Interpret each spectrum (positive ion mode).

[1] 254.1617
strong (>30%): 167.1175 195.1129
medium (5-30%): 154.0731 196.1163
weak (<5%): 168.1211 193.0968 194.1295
Tentatively Verpacamide A, NC(N)=NCCCC1NC(=O)C2CCCN2C1=O or a related isomer (C11H19N5O2, [M+H]+). Confidence 0.66. RT 0.3 min.
Fragment ions: 154.0731 C5H8N5O+; 167.1175 C9H15N2O+ loss of C2H5N3O; 195.1129 C10H15N2O2+ loss of CH5N3
Structure candidates for C11H19N5O2 [M+H]+, most likely first: 66% Verpacamide A, NC(N)=NCCCC1NC(=O)C2CCCN2C1=O; 34% not listed

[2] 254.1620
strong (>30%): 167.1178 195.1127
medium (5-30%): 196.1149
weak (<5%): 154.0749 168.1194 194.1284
Tentatively Verpacamide A, NC(N)=NCCCC1NC(=O)C2CCCN2C1=O or a related isomer (C11H19N5O2, [M+H]+). Likely class: Carboxylic acids and derivatives. Confidence 0.66. RT 0.3 min.
Fragment ions: 167.1178 C9H15N2O+ loss of C2H5N3O; 195.1127 C10H15N2O2+ loss of CH5N3
Structure candidates for C11H19N5O2 [M+H]+, most likely first: 66% Verpacamide A, NC(N)=NCCCC1NC(=O)C2CCCN2C1=O; 34% not listed

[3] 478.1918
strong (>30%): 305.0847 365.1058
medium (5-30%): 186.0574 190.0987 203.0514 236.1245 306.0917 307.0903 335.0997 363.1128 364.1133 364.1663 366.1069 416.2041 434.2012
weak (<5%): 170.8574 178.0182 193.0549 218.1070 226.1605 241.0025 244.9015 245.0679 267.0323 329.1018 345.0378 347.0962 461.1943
Likely formula C18H33NO12 ([M+Na]+, ion C18H33NNaO12+). A better scan would help confirm this. Confidence 0.91. RT 0.3 min.
Fragment ions: 203.0514 C6H12NaO6+; 236.1245 C11H19NNaO3+; 434.2012 C17H33NNaO10+ loss of CO2

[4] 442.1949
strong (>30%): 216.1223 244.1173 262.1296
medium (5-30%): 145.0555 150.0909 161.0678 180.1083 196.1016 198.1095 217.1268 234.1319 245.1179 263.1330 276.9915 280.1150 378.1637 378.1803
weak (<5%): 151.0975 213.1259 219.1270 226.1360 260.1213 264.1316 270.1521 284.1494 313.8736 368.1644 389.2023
Best ion formula, uncertain: C17H32NO12+. A better scan would help confirm this. Confidence 0.79. RT 0.3 min.
Fragment ions: 150.0909 C9H12NO+; 213.1259 C15H17O+; 216.1223 C10H18NO4+; 234.1319 C10H20NO5+; 244.1173 C11H18NO5+; 262.1296 C11H20NO6+

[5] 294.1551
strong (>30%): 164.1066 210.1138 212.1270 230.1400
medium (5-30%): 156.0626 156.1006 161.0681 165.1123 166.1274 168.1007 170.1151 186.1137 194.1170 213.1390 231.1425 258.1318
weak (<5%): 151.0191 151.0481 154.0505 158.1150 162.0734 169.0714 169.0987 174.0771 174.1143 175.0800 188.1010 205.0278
Likely CC(C)CC(NC(C=O)C(O)C(O)C(O)CO)C(=O)O or a close isomer (C12H23NO7, [M+H]+). Confidence 0.73. RT 0.4 min.
Fragment ions: 164.1066 C10H14NO+; 168.1007 C9H14NO2+; 194.1170 C11H16NO2+; 212.1270 C11H18NO3+ loss of CH6O4; 230.1400 C11H20NO4+ loss of CH2O2 + H2O; 258.1318 C12H20NO5+ loss of 2 H2O
Structure candidates for C12H23NO7 [M+H]+, most likely first: 50% CC(C)CC(NC(C=O)C(O)C(O)C(O)CO)C(=O)O; 4% CC(C)CC(NCC(=O)C(O)C(O)C(O)CO)C(=O)O; 46% not listed

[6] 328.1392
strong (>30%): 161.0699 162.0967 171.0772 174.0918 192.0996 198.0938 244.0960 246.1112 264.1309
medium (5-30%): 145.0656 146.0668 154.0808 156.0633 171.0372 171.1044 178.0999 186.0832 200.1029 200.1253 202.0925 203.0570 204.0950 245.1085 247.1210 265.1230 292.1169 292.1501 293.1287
Best ion formula, uncertain: C15H22NO7+. A better scan would help confirm this. Much of the strong signal is not assigned to this ion. RT 0.4 min.

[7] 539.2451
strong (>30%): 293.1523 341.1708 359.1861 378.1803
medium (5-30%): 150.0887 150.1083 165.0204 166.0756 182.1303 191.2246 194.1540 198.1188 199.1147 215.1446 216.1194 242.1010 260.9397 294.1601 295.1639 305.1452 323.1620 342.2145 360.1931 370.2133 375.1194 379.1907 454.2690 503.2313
Likely formula C22H38N2O13 ([M+H]+, ion C22H39N2O13+). A better scan would help confirm this. Confidence 0.82. RT 0.4 min.
Fragment ions: 194.1540 C12H20NO+; 242.1010 C11H16NO5+; 293.1523 C20H21O2+; 294.1601 C20H22O2+•; 341.1708 C16H25N2O6+; 359.1861 C21H27O5+; 378.1803 C19H26N2O6+•

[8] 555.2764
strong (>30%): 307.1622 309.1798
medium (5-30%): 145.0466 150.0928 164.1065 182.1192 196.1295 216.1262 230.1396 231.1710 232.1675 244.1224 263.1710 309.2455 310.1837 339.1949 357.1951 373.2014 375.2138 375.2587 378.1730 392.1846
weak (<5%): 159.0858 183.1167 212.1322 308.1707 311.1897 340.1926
Neutral losses: C6H12O6 to 375.2138, C12H20O10 to 231.1710. No formula scored well. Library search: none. RT 0.4 min.

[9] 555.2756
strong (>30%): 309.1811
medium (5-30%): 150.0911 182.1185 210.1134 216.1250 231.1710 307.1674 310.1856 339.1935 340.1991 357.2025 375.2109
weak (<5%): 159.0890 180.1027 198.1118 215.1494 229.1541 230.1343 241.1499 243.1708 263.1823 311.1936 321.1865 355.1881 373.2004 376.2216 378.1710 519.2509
Neutral losses: C6H12O6 to 375.2109, C12H20O10 to 231.1710. No formula scored well. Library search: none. RT 0.6 min.

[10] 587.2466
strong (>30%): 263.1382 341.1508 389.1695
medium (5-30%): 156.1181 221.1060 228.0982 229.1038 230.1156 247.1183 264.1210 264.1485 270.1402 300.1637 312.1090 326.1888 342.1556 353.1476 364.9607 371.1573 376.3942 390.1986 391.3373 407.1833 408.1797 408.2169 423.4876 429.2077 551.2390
Neutral losses: C6H12O6 to 407.1833, C12H20O10 to 263.1382. No formula scored well. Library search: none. RT 1.1 min.

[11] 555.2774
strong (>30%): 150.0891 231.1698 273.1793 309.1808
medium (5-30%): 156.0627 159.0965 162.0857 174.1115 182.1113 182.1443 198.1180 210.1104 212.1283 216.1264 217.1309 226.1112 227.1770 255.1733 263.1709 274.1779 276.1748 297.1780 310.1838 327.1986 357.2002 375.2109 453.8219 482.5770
Neutral losses: C6H12O6 to 375.2109, C12H20O10 to 231.1698. No formula scored well. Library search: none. RT 3.0 min.

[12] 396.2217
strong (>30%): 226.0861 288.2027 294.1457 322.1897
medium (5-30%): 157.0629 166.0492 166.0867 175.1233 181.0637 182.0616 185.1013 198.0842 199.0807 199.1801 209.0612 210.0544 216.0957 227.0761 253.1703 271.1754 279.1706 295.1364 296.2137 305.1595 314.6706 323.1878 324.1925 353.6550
Neutral losses: C3H9NO2 to 305.1595. No formula scored well. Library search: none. RT 3.6 min.

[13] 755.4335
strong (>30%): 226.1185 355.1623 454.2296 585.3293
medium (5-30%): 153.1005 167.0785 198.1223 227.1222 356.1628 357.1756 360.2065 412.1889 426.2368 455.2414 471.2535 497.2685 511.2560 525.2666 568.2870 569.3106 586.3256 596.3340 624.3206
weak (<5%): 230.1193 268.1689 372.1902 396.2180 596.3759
Likely formula C34H58N8O11 ([M+H]+, ion C34H59N8O11+). Confidence 0.86. RT 3.8 min.
Fragment ions: 226.1185 C10H16N3O3+; 268.1689 C18H22NO+; 511.2560 C26H39O10+; 624.3206 C29H46N5O10+

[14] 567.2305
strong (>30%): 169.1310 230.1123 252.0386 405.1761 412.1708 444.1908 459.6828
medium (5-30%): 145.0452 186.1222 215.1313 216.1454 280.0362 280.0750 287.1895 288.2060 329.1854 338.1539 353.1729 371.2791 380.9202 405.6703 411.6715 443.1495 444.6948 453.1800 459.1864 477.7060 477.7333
Neutral losses: C6H10O5 to 405.1761. No formula scored well. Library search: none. RT 3.8 min.

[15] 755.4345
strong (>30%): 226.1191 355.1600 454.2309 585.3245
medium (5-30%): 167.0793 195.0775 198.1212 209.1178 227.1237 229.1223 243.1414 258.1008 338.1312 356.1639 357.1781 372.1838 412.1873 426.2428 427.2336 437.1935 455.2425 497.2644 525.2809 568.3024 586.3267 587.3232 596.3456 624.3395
Likely formula C34H58N8O11 ([M+H]+, ion C34H59N8O11+). Confidence 0.87. RT 3.8 min.
Fragment ions: 195.0775 C9H11N2O3+; 198.1212 C7H14N6O+•; 209.1178 C12H17O3+; 226.1191 C10H16N3O3+; 229.1223 C15H17O2+; 258.1008 C17H12N3+; 338.1312 C10H20N5O8+; 497.2644 C17H37N8O9+; 568.3024 C31H42N3O7+

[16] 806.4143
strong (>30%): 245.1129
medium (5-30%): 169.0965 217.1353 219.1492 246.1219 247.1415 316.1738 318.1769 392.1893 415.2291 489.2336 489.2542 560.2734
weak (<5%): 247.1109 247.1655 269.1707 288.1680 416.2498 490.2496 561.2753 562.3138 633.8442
Tentatively CC(NC(=O)C(NC(=O)C(N)Cc1ccccc1)C(C)C)C(=O)N1CCCC1C(=O)NC(Cc1ccccc1)C(=O)N1CCCC1C(=O)NC(CCC(=O)O)C(=O)O or a related isomer (C41H55N7O10, [M+H]+). Confidence 0.55. RT 4.1 min.
Fragment ions: 169.0965 C8H13N2O2+; 219.1492 C13H19N2O+; 318.1769 C12H24N5O5+; 489.2336 C24H33N4O7+
Structure candidates for C41H55N7O10 [M+H]+, most likely first: 55% CC(NC(=O)C(NC(=O)C(N)Cc1ccccc1)C(C)C)C(=O)N1CCCC1C(=O)NC(Cc1ccccc1)C(=O)N1CCCC1C(=O)NC(CCC(=O)O)C(=O)O; 45% not listed

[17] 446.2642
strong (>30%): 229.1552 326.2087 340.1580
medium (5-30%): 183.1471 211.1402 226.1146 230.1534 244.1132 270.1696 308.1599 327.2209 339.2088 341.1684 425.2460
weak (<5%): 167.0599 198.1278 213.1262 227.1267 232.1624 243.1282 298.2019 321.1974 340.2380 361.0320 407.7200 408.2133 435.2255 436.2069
Best ion formula, uncertain: C24H36N3O5+. Confidence 0.58. RT 4.1 min.
Fragment ions: 198.1278 C14H16N+; 213.1262 C15H17O+; 227.1267 C12H19O4+; 229.1552 C11H21N2O3+; 230.1534 C15H20NO+; 244.1132 C18H14N+; 270.1696 C14H24NO4+; 308.1599 C15H22N3O4+; 321.1974 C21H25N2O+; 339.2088 C21H27N2O2+; 340.2380 C21H30N3O+

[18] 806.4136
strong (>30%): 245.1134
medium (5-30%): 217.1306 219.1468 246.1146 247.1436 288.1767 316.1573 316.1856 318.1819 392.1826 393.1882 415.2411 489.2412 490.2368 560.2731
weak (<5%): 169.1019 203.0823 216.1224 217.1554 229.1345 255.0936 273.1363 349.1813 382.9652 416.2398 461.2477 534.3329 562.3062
Tentatively CC(NC(=O)C(NC(=O)C(N)Cc1ccccc1)C(C)C)C(=O)N1CCCC1C(=O)NC(Cc1ccccc1)C(=O)N1CCCC1C(=O)NC(CCC(=O)O)C(=O)O or a related isomer (C41H55N7O10, [M+H]+). Confidence 0.55. RT 4.1 min.
Fragment ions: 169.1019 C13H13+; 217.1554 C10H21N2O3+; 247.1436 C14H19N2O2+; 288.1767 C10H22N7O3+; 318.1819 C17H24N3O3+
Structure candidates for C41H55N7O10 [M+H]+, most likely first: 55% CC(NC(=O)C(NC(=O)C(N)Cc1ccccc1)C(C)C)C(=O)N1CCCC1C(=O)NC(Cc1ccccc1)C(=O)N1CCCC1C(=O)NC(CCC(=O)O)C(=O)O; 45% not listed

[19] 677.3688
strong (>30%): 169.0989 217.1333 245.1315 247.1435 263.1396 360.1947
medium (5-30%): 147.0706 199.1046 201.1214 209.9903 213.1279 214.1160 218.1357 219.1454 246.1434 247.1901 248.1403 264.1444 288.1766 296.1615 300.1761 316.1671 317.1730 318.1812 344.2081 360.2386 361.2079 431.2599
Tentatively CC(NC(=O)C(NC(=O)C(N)Cc1ccccc1)C(C)C)C(=O)N1CCCC1C(=O)NC(Cc1ccccc1)C(=O)N1CCCC1C(=O)O or a related isomer (C36H48N6O7, [M+H]+). A better scan would help confirm this. Confidence 0.63. RT 4.3 min.
Fragment ions: 199.1046 C4H15N4O5+; 213.1279 C15H17O+; 217.1333 C13H17N2O+; 219.1454 C8H19N4O3+; 245.1315 C19H17+; 247.1435 C14H19N2O2+; 263.1396 C14H19N2O3+; 296.1615 C14H22N3O4+; 318.1812 C17H24N3O3+; 360.1947 C24H26NO2+; 361.2079 C15H29N4O6+
Structure candidates for C36H48N6O7 [M+H]+, most likely first: 63% CC(NC(=O)C(NC(=O)C(N)Cc1ccccc1)C(C)C)C(=O)N1CCCC1C(=O)NC(Cc1ccccc1)C(=O)N1CCCC1C(=O)O; 37% not listed

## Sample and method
Extract: acetonitrile
Run type: medium control
Method: Bruker compact qTOF, 90% methanol
Medium: 10% cheese curd agar
Dataset: 20200311 Pseudomonas psychrophila sp JB418 MS2
